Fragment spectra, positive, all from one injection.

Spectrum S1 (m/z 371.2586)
(81.070,19) C6H9+
(91.890,9)
(93.070,12) C7H9+
(95.086,13) C7H11+
(105.070,12) C8H9+
(107.086,14) C8H11+
(109.102,17) C8H13+
(119.086,14) C9H11+
(121.102,8) C9H13+
(123.081,8) C8H11O+
(133.102,21) C10H13+
(137.097,9) C9H13O+
(145.102,17) C11H13+
(146.058,14)
(147.117,20) C11H15+
(149.133,9) C11H17+
(157.101,14) C12H13+
(159.117,21) C12H15+
(197.133,21) C15H17+
(199.149,12) C15H19+
(202.084,100)
(211.149,8) C16H19+
(213.164,12) C16H21+
(243.138,23) C16H19O2+
(245.154,14) C16H21O2+
(251.179,8) C19H23+
(301.182,10) C19H25O3+ (C5H10 lost)
(307.242,46) C23H31+ (CH2O2 + H2O lost)
(308.246,12)
(325.152,55)
(325.253,32) C23H33O+ (CH2O2 lost)
(335.238,25) C24H31O+ (2 H2O lost)
(353.248,76) C24H33O2+ (H2O lost)
(354.252,27)
(355.263,13)
(371.260,51) C24H35O3+ (precursor)
Best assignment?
Composition C24H35O3+; not identified further. Likely class: Steroids and steroid derivatives. Observed at 3.7 min.
Ranked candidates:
0.16 3,12-Diketocholanic acid, CC(CCC(=O)O)C1CCC2C3CCC4CC(=O)CCC4(C)C3CC(=O)C12C as [M+H-H2O]+
0.10 3-alpha-7-beta-12-keto, CC(CCC(=O)O)C1CCC2C3C(O)CC4CC(O)CCC4(C)C3CC(=O)C12C as [M+H-2H2O]+
0.04 7,12-Dioxo-5beta-cholan-24-oic acid, CC(CCC(=O)O)C1CCC2C3C(=O)CC4CCCCC4(C)C3CC(=O)C12C as [M+H-H2O]+
0.70 other

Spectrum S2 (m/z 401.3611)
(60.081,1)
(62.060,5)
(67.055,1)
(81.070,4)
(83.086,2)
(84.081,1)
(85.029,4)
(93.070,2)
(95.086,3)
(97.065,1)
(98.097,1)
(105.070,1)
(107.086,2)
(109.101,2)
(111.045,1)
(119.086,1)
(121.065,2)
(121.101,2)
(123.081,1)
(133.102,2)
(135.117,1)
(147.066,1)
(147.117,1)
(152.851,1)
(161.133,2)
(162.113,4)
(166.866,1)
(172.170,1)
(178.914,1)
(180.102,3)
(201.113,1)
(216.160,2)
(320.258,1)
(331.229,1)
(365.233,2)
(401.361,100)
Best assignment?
Small ions: 172.170 C10H22NO+, 162.113 C7H16NO3+, 161.133 C12H17+, 147.117 C11H15+, 147.066 C6H11O4+, 135.117 C10H15+, 133.102 C10H13+, 123.081 C8H11O+, 121.101 C9H13+, 121.065 C8H9O+, 119.086 C9H11+, 111.045 C6H7O2+, 109.101 C8H13+, 107.086 C8H11+, 105.070 C8H9+, 98.097 C6H12N+, 97.065 C6H9O+, 95.086 C7H11+, 93.070 C7H9+, 85.029 C4H5O2+, 84.081 C5H10N+, 83.086 C6H11+, 81.070 C6H9+, 67.055 C5H7+, 62.060 C2H8NO+, 60.081 C3H10N+. Observed at 3.9 min.

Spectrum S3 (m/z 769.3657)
(122.097,5) C8H12N+
(124.076,17) C7H10NO+
(180.102,100) C10H14NO2+
(181.106,19)
(301.156,4)
(303.170,35) C17H23N2O3+
(304.174,8)
(324.109,3)
(338.124,6) C16H20NO7+
(342.118,3)
(354.119,6) C16H20NO8+
(356.135,33) C16H22NO8+
(357.137,9)
(479.202,9) C23H31N2O9+
Identity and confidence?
Likely formula C39H52N4O12 ([M+H]+, ion C39H53N4O12+). Likely class: Tetrapyrroles and derivatives. Observed at 3.9 min.

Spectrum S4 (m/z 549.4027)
(60.056,5)
(61.043,3)
(61.044,4)
(70.066,13) C4H8N+
(72.081,2) C4H10N+
(81.070,3) C6H9+
(85.065,3) C5H9O+
(89.060,2)
(91.890,3)
(93.070,2) C7H9+
(95.086,2) C7H11+
(100.076,3) C5H10NO+
(109.101,3) C8H13+
(112.087,8) C5H10N3+
(114.103,2) C5H12N3+
(115.087,9) C5H11N2O+
(116.071,8) C5H10NO2+
(119.086,2) C9H11+
(121.102,2) C9H13+
(130.098,5) C5H12N3O+
(133.102,2) C10H13+
(147.117,2) C11H15+
(157.102,2) C12H13+
(157.108,2) C6H13N4O+
(158.093,22) C6H12N3O2+
(175.119,33) C6H15N4O2+
(175.148,3) C13H19+
(177.128,2) C12H17O+
(189.127,2) C13H17O+
(201.165,3) C15H21+
(211.149,2) C16H19+
(321.258,2)
(339.269,2) C24H35O+
(496.355,2) C30H46N3O3+ (2 H2O + NH3 lost)
(531.393,2) C30H51N4O4+ (H2O lost)
(549.403,100) C30H53N4O5+ (precursor)
What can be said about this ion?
[M+H]+ of C30H52N4O5; a weak lead is Arg-UDCA, CC(CCC(=O)NC(CCCNC(=N)N)C(=O)O)C1CCC2C3C(O)CC4CC(O)CCC4(C)C3CCC12C or something close to it. A better scan would help confirm this. Observed at 3.8 min.

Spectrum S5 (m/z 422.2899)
(93.070,6) C7H9+
(95.086,9) C7H11+
(107.086,5) C8H11+
(121.101,5) C9H13+
(145.102,7) C11H13+
(147.117,5) C11H15+
(159.117,10) C12H15+
(183.117,7) C14H15+
(185.133,6) C14H17+
(195.117,11) C15H15+
(197.133,9) C15H17+
(199.148,6) C15H19+
(209.133,7) C16H17+
(211.148,9) C16H19+
(223.149,9) C17H19+
(241.122,5)
(243.138,10)
(269.153,7)
(305.227,31) C23H29+
(306.230,9)
(309.185,7) C21H25O2+
(323.237,42) C23H31O+ (CH9NO4 lost)
(324.241,11)
(333.222,16) C24H29O+ (H11NO4 lost)
(335.238,8)
(351.232,100) C24H31O2+ (H9NO3 lost)
(352.235,25)
(353.248,18)
(369.243,89) C24H33O3+ (2 H2O + NH3 lost)
(370.246,24)
(371.259,18)
(387.253,66) C24H35O4+ (H2O + NH3 lost)
(388.257,21)
(389.269,7)
(405.264,18) C24H37O5+ (NH3 lost)
(406.268,6)
Best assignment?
[M+NH4]+ of C24H36O5; a weak lead is 3a-7,12-diketo-cholanic-acid, CC(CCC(=O)O)C1CCC2C3C(=O)CC4CC(O)CCC4(C)C3CC(=O)C12C or something close to it. Likely class: Steroids and steroid derivatives. Observed at 3.9 min.
Ranked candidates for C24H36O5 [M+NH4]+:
0.34 3a-7,12-diketo-cholanic-acid, CC(CCC(=O)O)C1CCC2C3C(=O)CC4CC(O)CCC4(C)C3CC(=O)C12C
0.05 3alpha-Hydroxy-1,7-dioxo-5beta-cholan-24-oic Acid, CC(CCC(=O)O)C1CCC2C3C(=O)CC4CC(O)CC(=O)C4(C)C3CCC12C
0.03 CC(CCC(=O)O)C1CCC2C3CC(=O)C4CC(=O)CCC4(C)C3CC(O)C12C
0.58 other

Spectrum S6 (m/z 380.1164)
(67.055,4) C5H7+
(69.070,24) C5H9+
(72.081,13) C4H10N+
(84.081,14) C5H10N+
(86.097,31) C5H12N+
(95.086,5) C7H11+
(112.076,100) C6H10NO+
(113.079,5)
(119.086,3)
(131.050,7) C9H7O+
(141.070,10) C11H9+
(149.060,6) C9H9O2+
(152.107,4)
(164.107,7) C10H14NO+
(169.065,43) C12H9O+
(170.068,5)
(173.060,10) C11H9O2+
(187.076,26) C12H11O2+
(188.079,4)
(197.060,20) C13H9O2+
(198.064,3)
(215.071,92) C13H11O3+
(216.074,14)
(295.026,3)
(300.160,70) C18H22NO3+ (SO3 lost)
(301.163,14)
(361.285,4)
(362.269,3)
(380.117,31) C18H22NO6S+ (precursor)
Best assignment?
Likely formula C18H21NO6S ([M+H]+, ion C18H22NO6S+). Observed at 3.8 min.
Ranked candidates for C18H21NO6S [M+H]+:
0.05 O=C(C=CC=CC=Cc1ccc(OS(=O)(=O)O)c(O)c1)N1CCCCC1 (in silico)
0.05 O=C(C=CC=CC=Cc1ccc(O)c(OS(=O)(=O)O)c1)N1CCCCC1 (in silico)
0.90 other

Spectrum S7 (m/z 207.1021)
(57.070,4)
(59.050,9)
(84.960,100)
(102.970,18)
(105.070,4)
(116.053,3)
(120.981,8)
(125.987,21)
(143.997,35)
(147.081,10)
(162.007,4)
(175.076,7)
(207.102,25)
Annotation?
Reads as calcium adduct ion (CaC6H19N2O3+). Observed at 3.6 min.

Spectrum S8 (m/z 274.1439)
(69.070,5) C5H9+
(84.081,4) C5H10N+
(86.097,20) C5H12N+
(112.076,11) C6H10NO+
(115.054,3)
(123.044,13) C7H7O2+
(133.065,5) C9H9O+
(143.050,3)
(147.044,9) C9H7O2+
(152.107,11) C9H14NO+
(161.060,13) C10H9O2+
(171.044,8) C11H7O2+
(189.055,93) C11H9O3+ (C5H11N lost)
(190.058,12)
(274.144,100) C16H20NO3+ (precursor)
Annotation?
Tentatively O=C(C=CC=Cc1ccc(O)c(O)c1)N1CCCCC1 (C16H19NO3, [M+H]+). Likely class: Piperidines. Observed at 3.9 min.
Ranked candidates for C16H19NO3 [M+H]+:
0.66 O=C(C=CC=Cc1ccc(O)c(O)c1)N1CCCCC1
0.34 other

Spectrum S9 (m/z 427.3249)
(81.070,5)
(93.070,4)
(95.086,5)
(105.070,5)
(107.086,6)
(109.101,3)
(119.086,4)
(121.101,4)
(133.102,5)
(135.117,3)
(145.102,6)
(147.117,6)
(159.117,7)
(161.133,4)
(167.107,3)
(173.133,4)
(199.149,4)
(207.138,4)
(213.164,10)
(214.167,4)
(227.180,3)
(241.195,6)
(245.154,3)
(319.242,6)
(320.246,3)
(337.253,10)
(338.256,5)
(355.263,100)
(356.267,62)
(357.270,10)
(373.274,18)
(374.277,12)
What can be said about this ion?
Likely formula C24H40O5 ([M+NH4]+, ion C24H44NO5+). The selected precursor is its M+1 isotope peak. Observed at 3.8 min.

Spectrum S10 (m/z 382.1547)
(69.070,3)
(72.081,6) C4H10N+
(85.029,12) C4H5O2+
(93.070,3)
(182.050,58) C6H8N5S+
(183.053,4)
(194.050,27) C7H8N5S+
(250.112,100) C11H16N5S+ (piece *n1cnc2c(NCC=C(C)C)nc(SC)nc21)
(251.116,12)
(277.142,4)
(382.155,39) C16H24N5O4S+ (precursor)
What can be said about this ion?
[M+H]+ of C16H23N5O4S, probably CSc1nc(NCC=C(C)C)c2ncn(C3OC(CO)C(O)C3O)c2n1. Likely class: Purine nucleosides. Observed at 3.8 min.
Ranked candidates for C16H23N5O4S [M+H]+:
0.73 CSc1nc(NCC=C(C)C)c2ncn(C3OC(CO)C(O)C3O)c2n1
0.27 other

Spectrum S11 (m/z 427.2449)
(57.070,13) C4H9+
(60.081,24)
(67.055,29) C5H7+
(69.070,15) C5H9+
(79.055,12) C6H7+
(81.070,31) C6H9+
(85.029,65) C4H5O2+
(85.065,9) C5H9O+
(93.070,17) C7H9+
(95.086,30) C7H11+
(97.065,10) C6H9O+
(99.044,8) C5H7O2+
(105.070,23) C8H9+
(107.086,22) C8H11+
(109.101,25) C8H13+
(119.086,26) C9H11+
(121.101,20) C9H13+
(123.117,10) C9H15+
(131.086,10) C10H11+
(133.102,35) C10H13+
(135.117,14) C10H15+
(144.102,11)
(145.102,11) C11H13+
(147.117,32) C11H15+
(159.117,16) C12H15+
(161.133,14) C12H17+
(189.164,42) C14H21+
(227.091,10) C11H15O5+
(231.174,8) C16H23O+
(247.170,9) C16H23O2+
(337.253,16)
(355.264,86)
(356.267,50)
(373.274,36)
(374.278,16)
(427.245,100) C24H36NaO5+ (precursor)
What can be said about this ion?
[M+Na]+ of C24H36O5; a weak lead is 3a-7,12-diketo-cholanic-acid, CC(CCC(=O)O)C1CCC2C3C(=O)CC4CC(O)CCC4(C)C3CC(=O)C12C or something close to it. Likely class: Steroids and steroid derivatives. This ion alone may not settle the call. Observed at 3.9 min.

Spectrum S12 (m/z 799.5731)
(105.070,3)
(107.086,4) C8H11+
(145.102,4)
(147.117,3)
(159.117,5) C12H15+
(213.164,7) C16H21+
(227.180,4)
(241.195,4) C18H25+
(319.242,5) C24H31+
(337.253,9) C24H33O+
(355.264,100) C24H35O2+
(356.267,24)
(373.274,32) C24H37O3+
(374.277,8)
What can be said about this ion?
Best ion formula, uncertain: C48H79O9+. This ion alone may not settle the call. Observed at 3.8 min.

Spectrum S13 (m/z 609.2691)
(80.086,5)
(91.889,8)
(102.037,5)
(124.076,8) C7H10NO+
(156.102,7) C8H14NO2+
(164.072,4) C9H10NO2+
(166.822,5)
(180.102,100) C10H14NO2+
(181.106,20)
(181.818,4)
(186.152,6)
(202.084,8) C10H13NNaO2+
(236.952,5)
(237.831,5)
(247.291,5)
(266.830,4)
(275.116,8) C16H16N2NaO+
(276.124,8) C15H18NO4+
(277.127,5) C11H18N4NaO3+
(303.171,22) C17H23N2O3+
(304.175,10)
(311.092,6)
(319.166,28)
(321.122,9) C17H18N2NaO3+
(344.174,6) C20H23N3NaO+
(354.157,5)
(368.172,11)
(369.180,6) C19H26N2NaO4+
(426.179,7) C24H25N3NaO3+
(432.165,6)
(441.197,6) C31H25N2O+
(452.181,5)
(484.242,6)
(554.632,6)
(565.177,5)
(609.269,8) C33H38N4NaO6+ (precursor)
What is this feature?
Likely formula C33H38N4O6 ([M+Na]+, ion C33H38N4NaO6+). Likely class: Tetrapyrroles and derivatives. This ion alone may not settle the call. Observed at 3.8 min.

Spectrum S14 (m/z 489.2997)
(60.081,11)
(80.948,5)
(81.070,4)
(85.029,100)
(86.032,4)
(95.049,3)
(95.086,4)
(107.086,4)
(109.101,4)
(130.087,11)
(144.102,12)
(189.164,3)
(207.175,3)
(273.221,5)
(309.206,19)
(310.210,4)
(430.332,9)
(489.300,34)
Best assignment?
Small ions: 144.102 C7H14NO2+, 130.087 C6H12NO2+, 85.029 C4H5O2+, 60.081 C3H10N+. Formula candidates: C24H45N2O6S+ (score 0.25, explains 87%). Observed at 3.7 min.

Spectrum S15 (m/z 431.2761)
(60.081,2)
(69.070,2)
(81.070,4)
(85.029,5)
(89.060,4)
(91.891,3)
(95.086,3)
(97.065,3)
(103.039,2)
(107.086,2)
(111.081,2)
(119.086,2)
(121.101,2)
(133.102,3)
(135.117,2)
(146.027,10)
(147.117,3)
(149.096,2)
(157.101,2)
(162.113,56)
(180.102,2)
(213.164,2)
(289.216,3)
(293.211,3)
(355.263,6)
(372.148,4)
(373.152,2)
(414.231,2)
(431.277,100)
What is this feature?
Best ion formula, uncertain: C24H40NaO5+. This ion alone may not settle the call. Observed at 3.8 min.

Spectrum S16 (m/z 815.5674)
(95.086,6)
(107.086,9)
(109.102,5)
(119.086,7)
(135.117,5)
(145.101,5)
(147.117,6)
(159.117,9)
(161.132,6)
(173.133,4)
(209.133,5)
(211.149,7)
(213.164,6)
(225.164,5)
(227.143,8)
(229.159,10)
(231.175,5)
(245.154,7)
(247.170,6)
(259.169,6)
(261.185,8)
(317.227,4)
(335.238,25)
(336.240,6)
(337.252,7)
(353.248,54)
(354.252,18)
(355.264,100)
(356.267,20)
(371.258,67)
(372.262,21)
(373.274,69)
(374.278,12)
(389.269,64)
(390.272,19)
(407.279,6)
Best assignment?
Small ions: 161.132 C12H17+, 159.117 C12H15+, 147.117 C11H15+, 119.086 C9H11+, 109.102 C8H13+, 107.086 C8H11+, 95.086 C7H11+. Observed at 3.8 min.

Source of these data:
Species: Homo sapiens
MS platform: Q Exactive
Preparation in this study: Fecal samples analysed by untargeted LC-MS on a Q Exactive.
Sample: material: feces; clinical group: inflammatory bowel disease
Dataset: IBD Stool Samples Metabolomics
